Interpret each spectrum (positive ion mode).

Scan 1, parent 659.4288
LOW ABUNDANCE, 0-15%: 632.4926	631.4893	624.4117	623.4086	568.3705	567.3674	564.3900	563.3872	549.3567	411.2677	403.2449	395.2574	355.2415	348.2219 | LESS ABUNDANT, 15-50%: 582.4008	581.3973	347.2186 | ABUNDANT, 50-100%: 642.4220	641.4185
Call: [M+H]+ of C42H58O6; best candidate, uncertain: Fucoxanthin, CC(=O)OC1CC(C)(C)C(=C=CC(C)=CC=CC(C)=CC=CC=C(C)C=CC=C(C)C(=O)CC23OC2(C)CC(O)CC3(C)C)C(C)(O)C1. Estimated probability 0.67. RT 29.6 min.
Peaks:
  641.4185 C42H57O5+ (loss of H2O)
  623.4086 C42H55O4+ (loss of 2 H2O)
  581.3973 C40H53O3+ (loss of C2H6O3)
  567.3674 C35H51O6+ (loss of C7H8)
  563.3872 C40H51O2+ (loss of C2H8O4)
Candidates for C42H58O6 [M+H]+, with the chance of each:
  Fucoxanthin, CC(=O)OC1CC(C)(C)C(=C=CC(C)=CC=CC(C)=CC=CC=C(C)C=CC=C(C)C(=O)CC23OC2(C)CC(O)CC3(C)C)C(C)(O)C1, p=0.67
  CC(=O)OC1CC(O)C(=C=C(C)C(C)=CC=CC(C)=CC=CC=C(C)C=CC=C(C)C(=O)CC23OC2(C)CC(O)CC3(C)C)C(C)(C)C1, p=0.04
  CC(=O)OC1CC(C)(C)C(=CCC(C)=CC=CC(C)=CC=CC=C(C)C=CC=C(C)C(=O)CC23OC2(C)CC(O)CC32CC2)C(C)(O)C1, p=0.03
  not listed, p=0.26

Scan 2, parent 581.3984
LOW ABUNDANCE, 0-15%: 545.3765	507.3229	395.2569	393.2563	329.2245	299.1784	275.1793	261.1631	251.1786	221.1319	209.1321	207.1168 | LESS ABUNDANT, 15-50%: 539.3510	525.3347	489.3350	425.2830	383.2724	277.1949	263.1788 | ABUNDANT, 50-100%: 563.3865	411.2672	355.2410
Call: C40H53O3+; most likely C40H52O3 as [M+H]+. No structure assigned. Class: Prenol lipids. Estimated probability 0.76. RT 29.6 min.
Peaks:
  545.3765 C40H49O+ (loss of 2 H2O)
  539.3510 C37H47O3+ (loss of C3H6)
  525.3347 C36H45O3+ (loss of C4H8)
  489.3350 C33H45O3+ (loss of C7H8)
  425.2830 C31H37O+ (loss of C9H16O2)
  411.2672 C30H35O+ (loss of C10H18O2)
  395.2569 C26H35O3+ (loss of C14H18)
  383.2724 C29H35+ (loss of C11H18O3)
  355.2410 C27H31+
  299.1784 C23H23+
  277.1949 C21H25+
  275.1793 C21H23+
  263.1788 C20H23+
  261.1631 C20H21+
  251.1786 C19H23+
  221.1319 C17H17+
  209.1321 C16H17+
  207.1168 C16H15+

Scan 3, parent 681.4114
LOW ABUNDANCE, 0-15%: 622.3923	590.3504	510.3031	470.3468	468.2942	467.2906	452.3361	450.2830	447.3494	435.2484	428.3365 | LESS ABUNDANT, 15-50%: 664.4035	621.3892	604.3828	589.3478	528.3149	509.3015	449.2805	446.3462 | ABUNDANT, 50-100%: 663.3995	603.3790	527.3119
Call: [M+Na]+ of C42H58O6; best candidate, uncertain: Fucoxanthin, CC(=O)OC1CC(C)(C)C(=C=CC(C)=CC=CC(C)=CC=CC=C(C)C=CC=C(C)C(=O)CC23OC2(C)CC(O)CC3(C)C)C(C)(O)C1. RT 29.8 min.

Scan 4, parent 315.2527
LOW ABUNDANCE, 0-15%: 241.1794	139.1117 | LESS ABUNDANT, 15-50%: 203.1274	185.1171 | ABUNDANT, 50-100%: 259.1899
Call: [M+H]+ of C18H34O4, probably Dibutyl sebacate, CCCCOC(=O)CCCCCCCCC(=O)OCCCC. Estimated probability 0.87. RT 30.4 min.
Peaks:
  259.1899 C14H27O4+ (loss of C4H8)
  203.1274 C10H19O4+ (loss of C8H16)
  185.1171 C10H17O3+ (loss of C8H18O)
Candidates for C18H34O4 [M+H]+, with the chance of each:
  Dibutyl sebacate, CCCCOC(=O)CCCCCCCCC(=O)OCCCC, p=0.87
  not listed, p=0.13

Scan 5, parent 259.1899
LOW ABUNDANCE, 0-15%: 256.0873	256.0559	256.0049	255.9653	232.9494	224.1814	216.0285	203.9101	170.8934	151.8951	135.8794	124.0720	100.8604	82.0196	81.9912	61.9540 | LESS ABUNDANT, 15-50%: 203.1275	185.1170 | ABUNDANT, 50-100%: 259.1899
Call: C14H27O4+; most likely C14H26O4 as [M+H]+. No structure assigned. A better scan would help confirm this. Estimated probability 0.79. RT 30.4 min.
Peaks:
  259.1899 precursor
  203.1275 C10H19O4+ (loss of C4H8)
  185.1170 C10H17O3+ (loss of C4H10O)
Candidates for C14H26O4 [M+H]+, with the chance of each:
  dibutyladipate, CCCCOC(=O)CCCCC(=O)OCCCC, p=0.08
  Diisobutyl adipate, CC(C)COC(=O)CCCCC(=O)OCC(C)C, p=0.04
  10-butoxy-10-oxodecanoic acid, CCCCOC(=O)CCCCCCCCC(=O)O (in silico), p=0.03
  not listed, p=0.85

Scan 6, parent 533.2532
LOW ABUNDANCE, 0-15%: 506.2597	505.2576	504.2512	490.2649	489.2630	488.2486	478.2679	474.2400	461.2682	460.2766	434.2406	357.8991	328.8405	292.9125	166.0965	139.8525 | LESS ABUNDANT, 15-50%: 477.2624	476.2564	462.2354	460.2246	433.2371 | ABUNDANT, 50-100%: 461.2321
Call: Tentative formulas, best first: C24H41N2O9S+ (81% of fragment height). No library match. RT 31.8 min.

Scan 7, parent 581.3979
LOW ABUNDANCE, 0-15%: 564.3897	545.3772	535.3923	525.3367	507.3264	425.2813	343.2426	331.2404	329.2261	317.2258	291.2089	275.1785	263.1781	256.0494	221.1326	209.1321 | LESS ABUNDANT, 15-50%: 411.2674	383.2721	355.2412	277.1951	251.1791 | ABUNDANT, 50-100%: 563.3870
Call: C40H53O3+; most likely C40H52O3 as [M+H]+. No structure assigned. Estimated probability 0.75. RT 32.2 min.
Peaks:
  563.3870 C40H51O2+ (loss of H2O)
  545.3772 C40H49O+ (loss of 2 H2O)
  535.3923 C39H51O+ (loss of CH2O2)
  525.3367 C36H45O3+ (loss of C4H8)
  507.3264 C36H43O2+ (loss of C4H10O)
  411.2674 C30H35O+ (loss of C10H18O2)
  355.2412 C27H31+
  343.2426 C26H31+
  329.2261 C25H29+
  317.2258 C24H29+
  277.1951 C21H25+
  275.1785 C21H23+
  251.1791 C19H23+
  221.1326 C17H17+
  209.1321 C16H17+

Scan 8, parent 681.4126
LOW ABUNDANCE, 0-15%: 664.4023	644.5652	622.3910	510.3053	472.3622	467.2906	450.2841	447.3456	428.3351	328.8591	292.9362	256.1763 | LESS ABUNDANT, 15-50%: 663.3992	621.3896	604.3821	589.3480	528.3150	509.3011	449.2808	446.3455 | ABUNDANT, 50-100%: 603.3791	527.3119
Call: Likely Fucoxanthin, CC(=O)OC1CC(C)(C)C(=C=CC(C)=CC=CC(C)=CC=CC=C(C)C=CC=C(C)C(=O)CC23OC2(C)CC(O)CC3(C)C)C(C)(O)C1 or a close isomer (C42H58O6, [M+Na]+). Estimated probability 0.85. RT 32.7 min.
Peaks:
  621.3896 C40H54NaO4+ (loss of C2H4O2)
  603.3791 C40H52NaO3+ (loss of C2H6O3)
  527.3119 C33H44NaO4+ (loss of C9H14O2)
  509.3011 C33H42NaO3+ (loss of C9H16O3)
  467.2906 C31H40NaO2+
  449.2808 C31H38NaO+
Candidates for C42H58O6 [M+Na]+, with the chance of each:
  Fucoxanthin, CC(=O)OC1CC(C)(C)C(=C=CC(C)=CC=CC(C)=CC=CC=C(C)C=CC=C(C)C(=O)CC23OC2(C)CC(O)CC3(C)C)C(C)(O)C1, p=0.39
  CC(=O)OC1CC(C)(C)C2(C=CC(C)=CC=CC(C)=CC=CC=C(C)C=CC=C(C)C(=O)CC34OC3(C)CC(O)CC4(C)C)OC2(C)C1, p=0.03
  not listed, p=0.58

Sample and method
Species: Saccorhiza polyschides
Instrument: LTQ Orbitrap
Preparation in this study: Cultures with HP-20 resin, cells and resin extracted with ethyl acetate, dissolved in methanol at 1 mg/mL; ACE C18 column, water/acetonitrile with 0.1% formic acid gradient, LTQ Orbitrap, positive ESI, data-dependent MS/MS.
This injection: extract: ethyl acetate; material: seaweed tissue extract
Study: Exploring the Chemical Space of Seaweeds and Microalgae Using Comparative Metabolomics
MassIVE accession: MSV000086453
